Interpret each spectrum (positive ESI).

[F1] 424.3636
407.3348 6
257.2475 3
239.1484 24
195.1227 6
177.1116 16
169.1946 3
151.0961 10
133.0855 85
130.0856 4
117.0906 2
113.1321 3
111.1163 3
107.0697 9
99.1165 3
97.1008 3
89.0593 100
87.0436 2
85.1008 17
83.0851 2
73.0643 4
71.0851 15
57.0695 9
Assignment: [M+NH4]+ of C22H46O6; probably Laureth-5, CCCCCCCCCCCCOCCOCCOCCOCCOCCO or a near isomer. Likely class: Organooxygen compounds. Eluted at 10.9 min.
Peak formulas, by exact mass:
- 57.0695: C4H9+
- 71.0851: C5H11+
- 73.0643: C4H9O+
- 85.1008: C6H13+
- 107.0697: C4H11O3+
- 151.0961: C6H15O4+
- 195.1227: C8H19O5+
- 239.1484: C10H23O6+
- 407.3348: C22H47O6+ loss of NH3
Possible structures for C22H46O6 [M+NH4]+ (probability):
- Laureth-5, CCCCCCCCCCCCOCCOCCOCCOCCOCCO, p=0.81
- none of these, p=0.19

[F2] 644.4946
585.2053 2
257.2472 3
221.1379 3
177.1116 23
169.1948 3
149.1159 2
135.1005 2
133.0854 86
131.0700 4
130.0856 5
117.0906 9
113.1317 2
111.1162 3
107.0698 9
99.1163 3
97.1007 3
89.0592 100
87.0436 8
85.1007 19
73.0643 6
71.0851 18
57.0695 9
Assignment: [M+NH4]+ of C32H66O11; a weak lead is CCCCCCCCCCCCOCCOCCOCCOCCOCCOCCOCCOCCOCCOCCO or something close to it. Likely class: Organooxygen compounds. Eluted at 11.1 min.
Peak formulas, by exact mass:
- 57.0695: C4H9+
- 71.0851: C5H11+
- 73.0643: C4H9O+
- 85.1007: C6H13+
- 87.0436: C4H7O2+
- 89.0592: C4H9O2+
- 107.0698: C4H11O3+
- 117.0906: C6H13O2+
- 133.0854: C6H13O3+
- 177.1116: C8H17O4+
Possible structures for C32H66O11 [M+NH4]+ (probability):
- CCCCCCCCCCCCOCCOCCOCCOCCOCCOCCOCCOCCOCCOCCO, p=0.53
- none of these, p=0.47

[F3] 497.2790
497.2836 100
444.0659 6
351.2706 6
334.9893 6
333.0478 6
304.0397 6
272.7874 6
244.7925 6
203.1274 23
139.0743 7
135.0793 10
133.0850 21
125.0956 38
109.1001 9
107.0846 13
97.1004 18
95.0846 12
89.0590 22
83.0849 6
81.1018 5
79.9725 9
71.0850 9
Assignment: Low-mass fragments fit 133.0850 C6H13O3+, 125.0956 C8H13O+, 107.0846 C8H11+, 97.1004 C7H13+, 89.0590 C4H9O2+, 83.0849 C6H11+, 71.0850 C5H11+. Formula: undetermined. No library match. Eluted at 11.3 min.

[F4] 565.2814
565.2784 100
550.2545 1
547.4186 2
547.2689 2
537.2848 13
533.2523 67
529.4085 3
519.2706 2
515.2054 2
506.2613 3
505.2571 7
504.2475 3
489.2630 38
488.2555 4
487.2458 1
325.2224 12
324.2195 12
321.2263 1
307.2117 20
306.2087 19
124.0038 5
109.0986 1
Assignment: C34H37N4O4+; most likely C34H36N4O4 as [M+H]+. No structure assigned. Likely class: Tetrapyrroles and derivatives. Eluted at 11.2 min.
Peak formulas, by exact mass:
- 306.2087: C21H26N2+•
- 307.2117: C16H27N4O2+
- 489.2630: C32H33N4O+ loss of C2H4O3
- 505.2571: C32H33N4O2+ loss of C2H4O2
- 533.2523: C33H33N4O3+ loss of CH4O
- 537.2848: C33H37N4O3+ loss of CO
- 565.2784: C34H37N4O4+ (precursor)
Possible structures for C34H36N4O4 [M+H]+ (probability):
- C=Cc1c2[nH]c(c1C)C=C1NC(=C3c4[nH]c(c(C)c4C(=O)C3C(=O)OC)C=c3[nH]c(c(C=O)c3CC)=C2)C(CC)C1C, p=0.27
- C=Cc1c2[nH]c(c1C)C=C1NC(=C3c4[nH]c(c(C)c4C(=O)C3C(=O)OC)C=c3[nH]c(c(C)c3C)=C2)C(CCC=O)C1C, p=0.04
- C=Cc1c(C)c2cc3nc(c4c5nc(cc6[nH]c(cc1[nH]2)c(C)c6CC)C(C)=C5COC4=O)C(CCC(=O)OC)C3C, p=0.03
- none of these, p=0.66

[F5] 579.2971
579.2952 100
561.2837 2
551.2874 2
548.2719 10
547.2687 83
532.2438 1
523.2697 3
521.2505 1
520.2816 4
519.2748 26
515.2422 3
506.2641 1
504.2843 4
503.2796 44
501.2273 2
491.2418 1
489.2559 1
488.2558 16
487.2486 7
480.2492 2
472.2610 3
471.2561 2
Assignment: Ion formula probably C35H39N4O4+. Likely class: Tetrapyrroles and derivatives. Eluted at 11.1 min.
Peak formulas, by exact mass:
- 488.2558: C34H34NO2+ loss of CH5N3O2
- 503.2796: C33H35N4O+ loss of C2H4O3
- 547.2687: C34H35N4O3+ loss of CH4O
- 579.2952: C35H39N4O4+ (precursor)
Possible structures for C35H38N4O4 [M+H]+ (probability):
- C=Cc1c2[nH]c(c1C)C=C1NC(=C3c4[nH]c(c(C)c4C(=O)C3C(=O)OC)C=c3[nH]c(c(C)c3CC)=C2)C(CCC=O)C1C, p=0.19
- C=Cc1c2[nH]c(c1C)C=C1NC(=C3c4[nH]c(c(C)c4C(=O)C3C(=O)OC)C=c3[nH]c(c(C=O)c3CC)=C2)C(CCC)C1C, p=0.13
- C=Cc1c(C)c2cc3nc(cc4nc(cc5[nH]c(cc1[nH]2)c(C)c5CC)C(C)=C4CCC(=O)OC)C(CCC(=O)O)=C3C, p=0.05
- CCc1c(C)c2cc3[nH]c(cc4nc(c5c6nc(cc1[nH]2)C(C)=C6CC5)C(CCC(=O)OC)C4C)c(C)c3C=CC(=O)O, p=0.03
- none of these, p=0.60

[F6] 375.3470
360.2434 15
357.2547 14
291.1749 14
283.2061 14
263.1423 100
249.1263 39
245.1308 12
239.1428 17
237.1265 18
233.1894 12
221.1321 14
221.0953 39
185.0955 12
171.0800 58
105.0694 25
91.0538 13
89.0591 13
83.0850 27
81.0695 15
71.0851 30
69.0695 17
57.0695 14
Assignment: Ion formula probably C22H47O4+. Eluted at 11.2 min.

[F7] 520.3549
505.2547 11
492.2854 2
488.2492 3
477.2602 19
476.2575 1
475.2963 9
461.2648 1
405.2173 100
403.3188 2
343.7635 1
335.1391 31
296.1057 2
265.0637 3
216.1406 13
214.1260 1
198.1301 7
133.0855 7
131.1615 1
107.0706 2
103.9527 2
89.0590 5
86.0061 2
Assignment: Low-mass fragments fit 133.0855 C6H13O3+, 89.0590 C4H9O2+. Formula: undetermined. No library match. Eluted at 11.3 min.

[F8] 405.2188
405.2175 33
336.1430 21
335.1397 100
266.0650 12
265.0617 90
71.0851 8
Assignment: C23H34O4P+; most likely C23H33O4P as [M+H]+. No structure assigned. Likely class: Organic phosphoric acids and derivatives. Eluted at 11.2 min.
Peak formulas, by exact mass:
- 71.0851: C5H11+
- 265.0617: C13H14O4P+
- 335.1397: C18H24O4P+ loss of C5H10
- 405.2175: C23H34O4P+ (precursor)
Possible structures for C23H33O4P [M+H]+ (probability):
- CCC(C)(C)c1ccc(OP(=O)(OC)Oc2ccc(C(C)(C)CC)cc2)cc1 (in silico), p=0.17
- none of these, p=0.83

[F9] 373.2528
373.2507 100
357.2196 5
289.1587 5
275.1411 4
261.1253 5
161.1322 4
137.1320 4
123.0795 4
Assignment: Ion formula C27H33O+; adduct and structure open. This scan alone may not settle the call. Eluted at 11.1 min.
Peak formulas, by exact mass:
- 123.0795: C8H11O+
- 137.1320: C10H17+
- 161.1322: C12H17+
- 275.1411: C20H19O+ loss of C7H14
- 357.2196: C26H29O+ loss of CH4
- 373.2507: C27H33O+ (precursor)

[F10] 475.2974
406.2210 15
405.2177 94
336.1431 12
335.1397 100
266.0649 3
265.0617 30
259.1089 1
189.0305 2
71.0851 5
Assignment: Ion formula probably C28H44O4P+. Likely class: Organic phosphoric acids and derivatives. Eluted at 11.3 min.
Peak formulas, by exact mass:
- 71.0851: C5H11+
- 265.0617: C13H14O4P+
- 335.1397: C18H24O4P+
- 405.2177: C23H34O4P+ loss of C5H10

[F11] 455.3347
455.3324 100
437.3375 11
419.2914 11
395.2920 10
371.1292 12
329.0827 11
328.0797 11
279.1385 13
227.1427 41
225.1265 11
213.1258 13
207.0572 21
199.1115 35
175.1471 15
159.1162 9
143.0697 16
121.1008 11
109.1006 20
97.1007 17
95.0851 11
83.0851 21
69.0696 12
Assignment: Ion formula probably C24H48NaO6+. This ion alone may not settle the call. Eluted at 10.9 min.
Peak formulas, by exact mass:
- 69.0696: C5H9+
- 83.0851: C6H11+
- 95.0851: C7H11+
- 97.1007: C7H13+
- 109.1006: C8H13+
- 121.1008: C9H13+
- 143.0697: C7H11O3+
- 159.1162: C12H15+
- 175.1471: C13H19+
- 455.3324: C24H48NaO6+ (precursor)

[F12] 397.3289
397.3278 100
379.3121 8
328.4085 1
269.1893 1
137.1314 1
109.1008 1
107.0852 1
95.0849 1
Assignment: Ion formula C22H46NaO4+; adduct and structure open. This ion alone may not settle the call. Eluted at 11.2 min.

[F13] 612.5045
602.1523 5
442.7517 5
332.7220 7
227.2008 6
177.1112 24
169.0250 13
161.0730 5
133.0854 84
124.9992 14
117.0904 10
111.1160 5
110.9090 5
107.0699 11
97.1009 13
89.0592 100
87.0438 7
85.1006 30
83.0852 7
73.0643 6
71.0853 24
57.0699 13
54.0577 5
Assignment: [M+NH4]+ of C32H66O9; a weak lead is CCCCCCCCCCCCCCCCOCCOCCOCCOCCOCCOCCOCCOCCO or something close to it. Likely class: Organooxygen compounds. Eluted at 11.1 min.
Peak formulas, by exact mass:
- 57.0699: C4H9+
- 71.0853: C5H11+
- 73.0643: C4H9O+
- 83.0852: C6H11+
- 85.1006: C6H13+
- 87.0438: C4H7O2+
- 97.1009: C7H13+
- 107.0699: C4H11O3+
- 111.1160: C8H15+
- 117.0904: C6H13O2+
Possible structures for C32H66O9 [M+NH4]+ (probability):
- CCCCCCCCCCCCCCCCOCCOCCOCCOCCOCCOCCOCCOCCO, p=0.69
- none of these, p=0.31

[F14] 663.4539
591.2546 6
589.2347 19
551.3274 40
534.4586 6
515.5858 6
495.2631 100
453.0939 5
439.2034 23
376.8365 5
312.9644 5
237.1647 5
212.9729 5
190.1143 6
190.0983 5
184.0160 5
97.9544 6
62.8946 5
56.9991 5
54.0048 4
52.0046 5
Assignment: [M+H]+ of C42H63O4P; best candidate, uncertain: Tris(2,4-di-tert-butylphenyl)phosphate, CC(C)(C)c1ccc(OP(=O)(Oc2ccc(C(C)(C)C)cc2C(C)(C)C)Oc2ccc(C(C)(C)C)cc2C(C)(C)C)c(C(C)(C)C)c1. This scan alone may not settle the call. Eluted at 11.1 min.
Peak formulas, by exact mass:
- 495.2631: C30H40O4P+
- 551.3274: C34H48O4P+
Possible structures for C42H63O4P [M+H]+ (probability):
- Tris(2,4-di-tert-butylphenyl)phosphate, CC(C)(C)c1ccc(OP(=O)(Oc2ccc(C(C)(C)C)cc2C(C)(C)C)Oc2ccc(C(C)(C)C)cc2C(C)(C)C)c(C(C)(C)C)c1, p=0.53
- none of these, p=0.47

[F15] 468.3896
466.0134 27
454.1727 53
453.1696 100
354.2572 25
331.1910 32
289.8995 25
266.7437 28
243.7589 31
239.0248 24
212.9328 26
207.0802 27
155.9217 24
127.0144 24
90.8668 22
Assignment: Ion formula C24H54NO7+; adduct and structure open. This scan alone may not settle the call. Eluted at 10.9 min.

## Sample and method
Source given for the study: environmental samples
Mass spectrometer: LTQ Orbitrap Elite
Study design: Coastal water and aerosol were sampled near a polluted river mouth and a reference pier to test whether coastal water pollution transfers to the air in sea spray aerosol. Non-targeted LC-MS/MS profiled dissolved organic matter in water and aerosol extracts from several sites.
Run details: latitude and longitude as deposited: 32.63 N, 117.14 W; material: seawater or river water; method: LC-MS/MS positive mode, LTQ Orbitrap Elite; setting: surf zone; extract: PPL solid-phase extraction
Study: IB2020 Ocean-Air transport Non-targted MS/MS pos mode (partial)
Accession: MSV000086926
